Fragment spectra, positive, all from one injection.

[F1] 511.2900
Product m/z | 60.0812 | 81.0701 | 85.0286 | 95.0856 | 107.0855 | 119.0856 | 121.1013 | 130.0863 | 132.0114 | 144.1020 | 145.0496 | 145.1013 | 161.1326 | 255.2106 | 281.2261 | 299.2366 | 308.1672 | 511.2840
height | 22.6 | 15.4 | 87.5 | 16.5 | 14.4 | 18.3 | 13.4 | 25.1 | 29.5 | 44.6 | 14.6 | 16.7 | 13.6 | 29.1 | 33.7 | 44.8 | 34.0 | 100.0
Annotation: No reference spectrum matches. Formula: undetermined. Small ions: 161.1326 C12H17+, 145.1013 C11H13+, 121.1013 C9H13+, 119.0856 C9H11+, 107.0855 C8H11+, 95.0856 C7H11+, 85.0286 C4H5O2+, 81.0701 C6H9+, 60.0812 C3H10N+. Often a marker: 85.0286 (the acylcarnitine marker); isomers are possible. tR 3.6 min.

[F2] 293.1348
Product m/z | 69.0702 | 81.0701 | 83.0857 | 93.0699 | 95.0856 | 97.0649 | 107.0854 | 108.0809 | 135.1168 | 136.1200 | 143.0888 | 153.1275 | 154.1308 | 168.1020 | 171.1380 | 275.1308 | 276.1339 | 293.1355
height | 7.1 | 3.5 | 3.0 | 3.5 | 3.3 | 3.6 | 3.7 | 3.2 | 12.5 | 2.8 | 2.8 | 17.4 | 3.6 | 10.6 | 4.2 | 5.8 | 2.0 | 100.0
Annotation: Tentative composition C14H22NaO5+. A better scan would help confirm this. (p = 0.71). tR 3.4 min.
Peaks: 293.1355: C14H22NaO5+ (precursor) | 171.1380: C10H19O2+ loss of C4H3NaO3 | 153.1275: C10H17O+ loss of C4H5NaO4 | 135.1168: C10H15+ loss of C4H7NaO5 | 107.0854: C8H11+ loss of C6H11NaO5 | 97.0649: C6H9O+ loss of C8H13NaO4 | 95.0856: C7H11+ loss of C7H11NaO5 | 93.0699: C7H9+ | 83.0857: C6H11+ | 81.0701: C6H9+ | 69.0702: C5H9+

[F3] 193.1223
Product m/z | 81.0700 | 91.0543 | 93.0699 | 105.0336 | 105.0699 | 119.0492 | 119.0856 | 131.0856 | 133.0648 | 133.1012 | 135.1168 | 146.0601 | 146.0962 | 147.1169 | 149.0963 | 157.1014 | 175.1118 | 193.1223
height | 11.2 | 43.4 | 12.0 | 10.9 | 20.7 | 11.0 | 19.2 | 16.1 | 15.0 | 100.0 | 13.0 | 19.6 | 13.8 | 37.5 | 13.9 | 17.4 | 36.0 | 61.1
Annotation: Likely Jasmonic acid, CCC=CCC1C(=O)CCC1CC(=O)O or a close isomer (C12H18O3, [M+H-H2O]+). (p = 0.79). tR 3.4 min.
Candidates for C12H18O3 [M+H-H2O]+, with the chance of each: Jasmonic acid, CCC=CCC1C(=O)CCC1CC(=O)O (45%) | something else (55%)
Peaks: 193.1223: C12H17O2+ (precursor) | 175.1118: C12H15O+ loss of H2O | 157.1014: C12H13+ loss of 2 H2O | 149.0963: C10H13O+ loss of C2H4O | 147.1169: C11H15+ loss of CH2O2 | 135.1168: C10H15+ loss of C2H2O2 | 133.1012: C10H13+ loss of C2H4O2 | 133.0648: C9H9O+ loss of C3H8O | 131.0856: C10H11+ loss of C2H6O2 | 119.0856: C9H11+ loss of C3H6O2 | 119.0492: C8H7O+ loss of C4H10O | 105.0699: C8H9+ loss of C4H8O2 | 105.0336: C7H5O+ loss of C5H12O | 93.0699: C7H9+ loss of C5H8O2 | 91.0543: C7H7+ loss of C5H10O2 | 81.0700: C6H9+ loss of C6H8O2

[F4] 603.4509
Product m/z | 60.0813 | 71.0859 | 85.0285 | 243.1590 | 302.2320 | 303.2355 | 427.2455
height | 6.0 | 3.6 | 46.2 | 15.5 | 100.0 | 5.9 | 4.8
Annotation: Possibly a dimer of the ion at 302.2320. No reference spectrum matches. Formula: undetermined. Small ions: 85.0285 C4H5O2+, 60.0813 C3H10N+. Often a marker: 85.0285 (the acylcarnitine marker); isomers are possible. tR 3.6 min.

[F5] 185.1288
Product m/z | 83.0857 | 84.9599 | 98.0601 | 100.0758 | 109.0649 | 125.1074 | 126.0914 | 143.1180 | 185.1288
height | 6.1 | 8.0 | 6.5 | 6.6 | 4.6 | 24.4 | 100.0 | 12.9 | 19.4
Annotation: Tentatively N-[3-(2-oxopyrrolidin-1-yl)propyl]acetamide, CC(=O)NCCCN1CCCC1=O or a related isomer (C9H16N2O2, [M+H]+). (p = 0.52). tR 3.5 min.
Candidates for C9H16N2O2 [M+H]+, with the chance of each: N-[3-(2-oxopyrrolidin-1-yl)propyl]acetamide, CC(=O)NCCCN1CCCC1=O (46%) | something else (54%)
Peaks: 185.1288: C9H17N2O2+ (precursor) | 143.1180: C7H15N2O+ loss of C2H2O | 126.0914: C7H12NO+ loss of C2H5NO | 125.1074: C7H13N2+ loss of C2H4O2 | 109.0649: C7H9O+ loss of C2H8N2O | 100.0758: C5H10NO+ loss of C4H7NO | 98.0601: C5H8NO+ loss of C4H9NO | 83.0857: C6H11+ loss of C3H6N2O2

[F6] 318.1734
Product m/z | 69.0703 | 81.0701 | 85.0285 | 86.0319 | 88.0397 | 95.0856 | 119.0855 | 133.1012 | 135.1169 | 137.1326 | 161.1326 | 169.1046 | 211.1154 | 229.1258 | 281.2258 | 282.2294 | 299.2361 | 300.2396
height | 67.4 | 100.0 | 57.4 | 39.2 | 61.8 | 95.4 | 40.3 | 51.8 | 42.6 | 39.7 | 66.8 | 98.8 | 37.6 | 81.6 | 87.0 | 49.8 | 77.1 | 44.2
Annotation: C15H28NO4S+; most likely C15H27NO4S as [M+H]+. No structure assigned. Class: Carboxylic acids and derivatives. (p = 0.72). tR 3.7 min.
Candidates for C15H27NO4S [M+H]+, with the chance of each: CCCCCCC=CCC(CC(=O)O)SCC(N)C(=O)O (in silico) (5%) | CCCCCCCC1CC(SCC(N)C(=O)O)CC(=O)O1 (in silico) (5%) | something else (90%)
Peaks: 229.1258: C12H21O2S+ loss of C3H7NO2 | 211.1154: C12H19OS+ loss of C3H9NO3 | 169.1046: C10H17S+ loss of C5H11NO4 | 161.1326: C12H17+ loss of C3H11NO4S | 137.1326: C10H17+ loss of C5H11NO4S | 135.1169: C10H15+ loss of C5H13NO4S | 133.1012: C10H13+ loss of C5H15NO4S | 119.0855: C9H11+ loss of C6H17NO4S | 95.0856: C7H11+ | 88.0397: C3H6NO2+ | 85.0285: C4H5O2+ | 81.0701: C6H9+ | 69.0703: C5H9+

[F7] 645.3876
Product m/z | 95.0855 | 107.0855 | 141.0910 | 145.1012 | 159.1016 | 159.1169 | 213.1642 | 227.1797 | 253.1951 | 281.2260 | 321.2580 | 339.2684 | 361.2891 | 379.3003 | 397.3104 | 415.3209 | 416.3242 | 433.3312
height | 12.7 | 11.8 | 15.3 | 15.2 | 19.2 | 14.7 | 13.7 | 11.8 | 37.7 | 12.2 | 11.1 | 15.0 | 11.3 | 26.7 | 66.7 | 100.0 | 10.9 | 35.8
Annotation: Tentative composition C33H57O12+. (p = 0.59). tR 3.6 min.
Peaks: 433.3312: C27H45O4+ | 415.3209: C27H43O3+ | 339.2684: C24H35O+ | 321.2580: C24H33+ | 281.2260: C21H29+ | 253.1951: C19H25+ | 227.1797: C17H23+ | 213.1642: C16H21+ | 159.1169: C12H15+ | 159.1016: C8H15O3+ | 145.1012: C11H13+ | 141.0910: C8H13O2+ | 107.0855: C8H11+ | 95.0855: C7H11+

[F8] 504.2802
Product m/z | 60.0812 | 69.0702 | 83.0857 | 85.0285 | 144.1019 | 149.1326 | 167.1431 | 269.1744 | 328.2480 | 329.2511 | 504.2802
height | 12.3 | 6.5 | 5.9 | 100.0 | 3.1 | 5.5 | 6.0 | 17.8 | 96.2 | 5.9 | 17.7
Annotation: Tentative composition C24H42NO10+. A better scan would help confirm this. (p = 0.80). tR 3.6 min.
Peaks: 504.2802: C24H42NO10+ (precursor) | 328.2480: C18H34NO4+ loss of C6H8O6 | 269.1744: C15H25O4+ | 167.1431: C11H19O+ | 149.1326: C11H17+ | 85.0285: C4H5O2+ | 83.0857: C6H11+ | 69.0702: C5H9+ | 60.0812: C3H10N+

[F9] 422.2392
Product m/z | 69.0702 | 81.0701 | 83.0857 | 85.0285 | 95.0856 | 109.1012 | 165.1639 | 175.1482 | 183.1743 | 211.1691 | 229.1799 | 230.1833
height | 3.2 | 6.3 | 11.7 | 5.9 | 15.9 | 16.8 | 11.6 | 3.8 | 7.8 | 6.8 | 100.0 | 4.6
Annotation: Tentative composition C19H36NO9+. A better scan would help confirm this. (p = 0.62). tR 3.6 min.
Peaks: 229.1799: C13H25O3+ loss of C6H11NO6 | 211.1691: C13H23O2+ | 183.1743: C12H23O+ | 165.1639: C12H21+ | 109.1012: C8H13+ | 95.0856: C7H11+ | 85.0285: C4H5O2+ | 83.0857: C6H11+ | 81.0701: C6H9+

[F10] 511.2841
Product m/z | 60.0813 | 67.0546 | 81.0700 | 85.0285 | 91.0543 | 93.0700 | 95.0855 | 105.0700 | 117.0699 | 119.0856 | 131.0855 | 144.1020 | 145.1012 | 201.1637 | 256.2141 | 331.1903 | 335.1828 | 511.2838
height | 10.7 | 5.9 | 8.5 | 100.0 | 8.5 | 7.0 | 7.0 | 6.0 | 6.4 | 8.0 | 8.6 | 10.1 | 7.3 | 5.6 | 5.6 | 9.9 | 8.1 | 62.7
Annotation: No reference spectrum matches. Tentative formulas, best first: C26H43N2O6S+ (100% of fragment height). Small ions: 145.1012 C11H13+, 131.0855 C10H11+, 119.0856 C9H11+, 117.0699 C9H9+, 105.0700 C8H9+, 95.0855 C7H11+, 93.0700 C7H9+, 91.0543 C7H7+, 85.0285 C4H5O2+, 81.0700 C6H9+, 67.0546 C5H7+, 60.0813 C3H10N+. Often a marker: 85.0285 (the acylcarnitine marker); isomers are possible. tR 3.4 min.

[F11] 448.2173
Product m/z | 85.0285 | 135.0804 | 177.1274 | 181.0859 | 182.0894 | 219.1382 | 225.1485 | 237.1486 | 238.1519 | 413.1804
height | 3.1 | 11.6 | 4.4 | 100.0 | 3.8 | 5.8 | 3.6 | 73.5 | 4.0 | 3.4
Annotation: Tentative composition C20H34NO10+. (p = 0.57). tR 3.4 min.
Peaks: 237.1486: C14H21O3+ | 219.1382: C14H19O2+ | 181.0859: C10H13O3+ | 177.1274: C12H17O+ | 135.0804: C9H11O+

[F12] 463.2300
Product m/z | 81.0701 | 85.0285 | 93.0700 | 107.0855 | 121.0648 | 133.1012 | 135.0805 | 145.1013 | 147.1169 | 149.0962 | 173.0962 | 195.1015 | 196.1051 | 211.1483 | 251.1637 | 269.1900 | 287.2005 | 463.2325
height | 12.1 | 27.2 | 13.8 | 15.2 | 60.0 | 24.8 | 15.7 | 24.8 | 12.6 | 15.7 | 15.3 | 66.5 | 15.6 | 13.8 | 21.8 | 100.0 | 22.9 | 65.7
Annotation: Tentative composition C25H35O8+. A better scan would help confirm this. (p = 0.66). tR 3.6 min.
Candidates for C25H34O8 [M+H]+, with the chance of each: 6-dehydrotestosterone 17-glucosiduronic acid, CC12CCC(=O)C=C1C=CC1C2CCC2(C)C(OC3OC(C(=O)O)C(O)C(O)C3O)CCC12 (20%) | CC(=O)OC1CCC2C3CCC4=CC(=O)CCC4(C)C3C(OC(=O)CCOC(=O)O)CC12C (4%) | CC12CCC3C(CC=C4C=C(OC5OC(C(=O)O)C(O)C(O)C5O)CCC43C)C1CCC2=O (3%) | something else (73%)
Peaks: 463.2325: C25H35O8+ (precursor) | 287.2005: C19H27O2+ loss of C6H8O6 | 269.1900: C19H25O+ loss of C6H10O7 | 251.1637: C15H23O3+ | 211.1483: C16H19+ | 195.1015: C11H15O3+ | 173.0962: C12H13O+ | 149.0962: C10H13O+ | 147.1169: C11H15+ | 145.1013: C11H13+ | 135.0805: C9H11O+ | 133.1012: C10H13+ | 121.0648: C8H9O+ | 107.0855: C8H11+ | 93.0700: C7H9+ | 85.0285: C4H5O2+ | 81.0701: C6H9+

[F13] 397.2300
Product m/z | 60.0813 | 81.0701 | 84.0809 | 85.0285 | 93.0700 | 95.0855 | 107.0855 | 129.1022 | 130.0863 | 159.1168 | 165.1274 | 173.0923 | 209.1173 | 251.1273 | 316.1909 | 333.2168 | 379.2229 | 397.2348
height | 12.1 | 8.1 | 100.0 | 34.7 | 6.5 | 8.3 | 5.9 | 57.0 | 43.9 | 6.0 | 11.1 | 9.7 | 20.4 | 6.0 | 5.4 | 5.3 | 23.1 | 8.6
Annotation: Tentative composition C20H33N2O6+. (p = 0.75). tR 3.6 min.
Peaks: 397.2348: C20H33N2O6+ (precursor) | 379.2229: C20H31N2O5+ loss of H2O | 333.2168: C19H29N2O3+ loss of CH2O2 + H2O | 316.1909: C19H26NO3+ loss of CH7NO3 | 251.1273: C14H19O4+ loss of C6H14N2O2 | 209.1173: C12H17O3+ loss of C8H16N2O3 | 173.0923: C7H13N2O3+ | 165.1274: C11H17O+ | 159.1168: C12H15+ | 130.0863: C6H12NO2+ | 129.1022: C6H13N2O+ | 107.0855: C8H11+ | 95.0855: C7H11+ | 93.0700: C7H9+ | 85.0285: C4H5O2+ | 84.0809: C5H10N+ | 81.0701: C6H9+ | 60.0813: C3H10N+

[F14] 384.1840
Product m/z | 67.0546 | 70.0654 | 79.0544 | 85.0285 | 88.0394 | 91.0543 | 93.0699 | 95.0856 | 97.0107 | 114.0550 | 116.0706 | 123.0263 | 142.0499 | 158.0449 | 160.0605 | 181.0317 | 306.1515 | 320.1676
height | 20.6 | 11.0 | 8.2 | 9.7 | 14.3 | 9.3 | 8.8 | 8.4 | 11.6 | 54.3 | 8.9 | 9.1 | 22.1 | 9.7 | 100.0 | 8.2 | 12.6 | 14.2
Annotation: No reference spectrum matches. Tentative formulas, best first: C19H30NO5S+ (100% of fragment height). If right, neutral C19H29NO5S, [M+H]+. If C19H30NO5S+: assigned ions: 320.1676 C18H26NO2S+, 306.1515 C17H24NO2S+, 181.0317 C9H9O2S+, 160.0605 C6H10NO4+, 158.0449 C6H8NO4+, 142.0499 C6H8NO3+, 123.0263 C7H7S+, 116.0706 C5H10NO2+, 114.0550 C5H8NO2+, 97.0107 C5H5S+, 95.0856 C7H11+, 93.0699 C7H9+, 91.0543 C7H7+, 88.0394 C3H6NO2+, 85.0285 C4H5O2+, 79.0544 C6H7+, 70.0654 C4H8N+, 67.0546 C5H7+. Mass differences fit CH2O2 + H2O to 320.1676. tR 3.6 min.

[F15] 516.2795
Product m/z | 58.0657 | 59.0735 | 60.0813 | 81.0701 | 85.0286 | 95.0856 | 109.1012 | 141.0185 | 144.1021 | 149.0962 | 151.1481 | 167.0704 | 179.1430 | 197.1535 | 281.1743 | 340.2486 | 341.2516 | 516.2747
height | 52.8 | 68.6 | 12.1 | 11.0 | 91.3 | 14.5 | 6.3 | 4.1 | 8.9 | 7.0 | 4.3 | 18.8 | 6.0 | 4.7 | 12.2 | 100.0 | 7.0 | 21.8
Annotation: Tentative composition C25H42NO10+. (p = 0.63). tR 3.7 min.
Peaks: 516.2747: C25H42NO10+ (precursor) | 340.2486: C19H34NO4+ loss of C6H8O6 | 281.1743: C16H25O4+ | 197.1535: C12H21O2+ | 179.1430: C12H19O+ | 167.0704: C9H11O3+ | 151.1481: C11H19+ | 149.0962: C10H13O+ | 144.1021: C7H14NO2+ | 141.0185: C6H5O4+ | 109.1012: C8H13+ | 95.0856: C7H11+ | 85.0286: C4H5O2+ | 81.0701: C6H9+ | 60.0813: C3H10N+ | 58.0657: C3H8N+

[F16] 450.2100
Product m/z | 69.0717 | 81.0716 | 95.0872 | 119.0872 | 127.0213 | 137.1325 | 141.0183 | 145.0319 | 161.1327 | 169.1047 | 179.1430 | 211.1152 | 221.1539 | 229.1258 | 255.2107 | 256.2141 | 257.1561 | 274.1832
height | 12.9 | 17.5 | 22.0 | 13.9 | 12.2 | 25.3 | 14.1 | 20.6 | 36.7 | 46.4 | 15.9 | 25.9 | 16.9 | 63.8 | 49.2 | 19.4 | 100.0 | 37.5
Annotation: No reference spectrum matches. Formula: undetermined. Small ions: 161.1327 C12H17+, 137.1325 C10H17+. tR 3.6 min.

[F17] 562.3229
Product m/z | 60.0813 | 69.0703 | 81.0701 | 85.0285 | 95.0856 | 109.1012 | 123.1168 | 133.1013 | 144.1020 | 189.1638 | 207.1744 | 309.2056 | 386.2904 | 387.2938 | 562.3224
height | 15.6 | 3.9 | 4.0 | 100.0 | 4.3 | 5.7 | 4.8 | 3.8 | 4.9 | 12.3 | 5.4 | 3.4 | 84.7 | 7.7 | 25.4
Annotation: C27H48NO11+; most likely C27H47NO11 as [M+H]+. No structure assigned. (p = 0.81). tR 3.4 min.
Peaks: 562.3224: C27H48NO11+ (precursor) | 386.2904: C21H40NO5+ loss of C6H8O6 | 207.1744: C14H23O+ | 189.1638: C14H21+ | 144.1020: C7H14NO2+ | 123.1168: C9H15+ | 109.1012: C8H13+ | 95.0856: C7H11+ | 85.0285: C4H5O2+ | 60.0813: C3H10N+

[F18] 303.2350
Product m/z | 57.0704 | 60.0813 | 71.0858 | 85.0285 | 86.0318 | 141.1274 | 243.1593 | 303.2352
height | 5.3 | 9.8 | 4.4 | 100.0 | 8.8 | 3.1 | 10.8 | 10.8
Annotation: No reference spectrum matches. Tentative formulas, best first: C17H35O2S+ (58% of fragment height). Small ions: 85.0285 C4H5O2+, 60.0813 C3H10N+, 57.0704 C4H9+. Often a marker: 85.0285 (the acylcarnitine marker); isomers are possible. tR 3.5 min.

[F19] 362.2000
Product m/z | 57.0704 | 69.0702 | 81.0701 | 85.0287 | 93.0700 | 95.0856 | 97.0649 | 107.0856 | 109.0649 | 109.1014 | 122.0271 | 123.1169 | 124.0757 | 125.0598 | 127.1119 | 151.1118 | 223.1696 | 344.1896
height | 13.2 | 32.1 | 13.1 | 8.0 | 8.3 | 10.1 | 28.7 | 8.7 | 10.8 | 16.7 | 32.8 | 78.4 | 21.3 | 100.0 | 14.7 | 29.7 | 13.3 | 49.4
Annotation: Tentative composition C17H32NO5S+. (p = 0.50). tR 3.6 min.
Peaks: 344.1896: C17H30NO4S+ loss of H2O | 223.1696: C14H23O2+ loss of C3H9NO3S | 151.1118: C10H15O+ | 127.1119: C8H15O+ | 125.0598: C7H9O2+ | 124.0757: C7H10NO+ | 123.1169: C9H15+ | 122.0271: C3H8NO2S+ | 109.1014: C8H13+ | 109.0649: C7H9O+ | 107.0856: C8H11+ | 97.0649: C6H9O+ | 95.0856: C7H11+ | 93.0700: C7H9+ | 85.0287: C4H5O2+ | 81.0701: C6H9+ | 69.0702: C5H9+ | 57.0704: C4H9+

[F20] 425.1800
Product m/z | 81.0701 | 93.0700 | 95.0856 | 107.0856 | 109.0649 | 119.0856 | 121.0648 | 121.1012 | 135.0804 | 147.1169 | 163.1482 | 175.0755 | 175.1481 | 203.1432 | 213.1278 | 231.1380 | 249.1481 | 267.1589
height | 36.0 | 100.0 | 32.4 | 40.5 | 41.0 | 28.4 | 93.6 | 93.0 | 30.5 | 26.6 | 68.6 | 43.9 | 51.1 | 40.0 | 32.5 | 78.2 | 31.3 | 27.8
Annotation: Tentative composition C21H29O9+. (p = 0.89). tR 3.6 min.
Peaks: 267.1589: C15H23O4+ loss of C6H6O5 | 249.1481: C15H21O3+ loss of C6H8O6 | 231.1380: C15H19O2+ loss of C6H10O7 | 213.1278: C15H17O+ | 203.1432: C14H19O+ | 175.1481: C13H19+ | 175.0755: C11H11O2+ | 163.1482: C12H19+ | 147.1169: C11H15+ | 135.0804: C9H11O+ | 121.1012: C9H13+ | 121.0648: C8H9O+ | 119.0856: C9H11+ | 109.0649: C7H9O+ | 107.0856: C8H11+ | 95.0856: C7H11+ | 93.0700: C7H9+ | 81.0701: C6H9+

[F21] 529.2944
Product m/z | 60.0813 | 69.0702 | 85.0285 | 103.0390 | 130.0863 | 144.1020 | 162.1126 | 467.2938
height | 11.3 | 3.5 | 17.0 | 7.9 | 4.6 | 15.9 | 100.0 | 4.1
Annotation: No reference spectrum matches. Tentative formulas, best first: C26H45N2O7S+ (100% of fragment height). Small ions: 103.0390 C4H7O3+, 85.0285 C4H5O2+, 60.0813 C3H10N+. Often a marker: 85.0285 (the acylcarnitine marker); isomers are possible. tR 3.4 min.

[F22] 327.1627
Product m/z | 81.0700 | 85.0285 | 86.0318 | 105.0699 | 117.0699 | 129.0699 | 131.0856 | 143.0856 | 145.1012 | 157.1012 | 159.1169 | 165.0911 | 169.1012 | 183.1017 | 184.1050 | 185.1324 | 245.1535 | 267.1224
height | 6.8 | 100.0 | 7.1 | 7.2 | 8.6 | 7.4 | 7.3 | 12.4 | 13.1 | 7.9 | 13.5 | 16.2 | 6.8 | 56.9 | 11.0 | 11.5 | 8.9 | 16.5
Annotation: Tentative composition C17H27O4S+. This ion alone may not settle the call. (p = 0.53). tR 3.4 min.
Peaks: 245.1535: C16H21O2+ loss of CH6O2S | 185.1324: C14H17+ loss of C3H10O4S | 183.1017: C10H15O3+ loss of C7H12OS | 169.1012: C13H13+ loss of C4H14O4S | 165.0911: C10H13O2+ loss of C7H14O2S | 159.1169: C12H15+ loss of C5H12O4S | 157.1012: C12H13+ loss of C5H14O4S | 145.1012: C11H13+ loss of C6H14O4S | 143.0856: C11H11+ loss of C6H16O4S | 131.0856: C10H11+ loss of C7H16O4S | 129.0699: C10H9+ loss of C7H18O4S | 117.0699: C9H9+ | 105.0699: C8H9+ | 85.0285: C4H5O2+ | 81.0700: C6H9+

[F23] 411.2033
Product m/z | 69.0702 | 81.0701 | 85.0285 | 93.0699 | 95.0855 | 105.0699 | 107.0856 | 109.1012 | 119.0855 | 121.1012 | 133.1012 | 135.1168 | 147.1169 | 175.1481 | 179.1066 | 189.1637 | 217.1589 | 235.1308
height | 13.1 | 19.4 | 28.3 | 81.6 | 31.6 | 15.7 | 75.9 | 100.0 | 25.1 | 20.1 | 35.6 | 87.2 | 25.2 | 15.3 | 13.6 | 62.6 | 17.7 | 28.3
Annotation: Tentative composition C21H31O8+. (p = 0.81). tR 3.5 min.
Peaks: 217.1589: C15H21O+ loss of C6H10O7 | 189.1637: C14H21+ | 179.1066: C11H15O2+ | 175.1481: C13H19+ | 147.1169: C11H15+ | 135.1168: C10H15+ | 133.1012: C10H13+ | 121.1012: C9H13+ | 119.0855: C9H11+ | 109.1012: C8H13+ | 107.0856: C8H11+ | 105.0699: C8H9+ | 95.0855: C7H11+ | 93.0699: C7H9+ | 85.0285: C4H5O2+ | 81.0701: C6H9+ | 69.0702: C5H9+

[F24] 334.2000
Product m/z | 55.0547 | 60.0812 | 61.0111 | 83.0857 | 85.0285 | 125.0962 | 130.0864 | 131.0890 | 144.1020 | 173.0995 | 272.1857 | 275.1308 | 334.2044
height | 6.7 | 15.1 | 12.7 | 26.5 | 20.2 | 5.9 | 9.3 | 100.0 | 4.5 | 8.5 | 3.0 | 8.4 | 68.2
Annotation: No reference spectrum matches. Formula: undetermined. Small ions: 85.0285 C4H5O2+, 83.0857 C6H11+, 60.0812 C3H10N+, 55.0547 C4H7+. Often a marker: 85.0285 (the acylcarnitine marker); isomers are possible. tR 3.5 min.

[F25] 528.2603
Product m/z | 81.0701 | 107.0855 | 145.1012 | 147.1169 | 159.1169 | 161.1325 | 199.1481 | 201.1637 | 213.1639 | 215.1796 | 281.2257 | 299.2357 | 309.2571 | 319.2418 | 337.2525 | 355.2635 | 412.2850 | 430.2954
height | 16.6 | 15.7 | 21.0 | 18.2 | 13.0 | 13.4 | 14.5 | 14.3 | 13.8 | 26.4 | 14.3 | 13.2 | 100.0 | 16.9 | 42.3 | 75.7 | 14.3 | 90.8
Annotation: C26H42NO8S+; most likely C26H41NO8S as [M+H]+. No structure assigned. (p = 0.83). tR 3.6 min.
Candidates for C26H41NO8S [M+H]+, with the chance of each: CC(CCC(=O)NCC(=O)O)C1CCC2C3CCC4CC(OS(=O)(=O)O)CCC4(C)C3CC(=O)C12C (in silico) (12%) | something else (88%)
Peaks: 430.2954: C26H40NO4+ loss of H2O4S | 355.2635: C24H35O2+ loss of C2H7NO6S | 337.2525: C24H33O+ loss of C2H9NO7S | 319.2418: C24H31+ | 309.2571: C23H33+ | 299.2357: C21H31O+ | 281.2257: C21H29+ | 215.1796: C16H23+ | 213.1639: C16H21+ | 201.1637: C15H21+ | 199.1481: C15H19+ | 161.1325: C12H17+ | 159.1169: C12H15+ | 147.1169: C11H15+ | 145.1012: C11H13+ | 107.0855: C8H11+ | 81.0701: C6H9+

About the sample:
Source: Homo sapiens
MS platform: Q Exactive
Study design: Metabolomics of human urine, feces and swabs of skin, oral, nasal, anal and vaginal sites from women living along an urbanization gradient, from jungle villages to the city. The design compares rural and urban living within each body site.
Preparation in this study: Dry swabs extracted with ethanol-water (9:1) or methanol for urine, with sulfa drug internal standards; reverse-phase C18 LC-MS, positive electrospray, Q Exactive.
Run details: material: urine; method: C18 positive ESI, Q Exactive; extract: methanol; clinical group: healthy
Data set: Amerindians UrbanizationGradient
Accession: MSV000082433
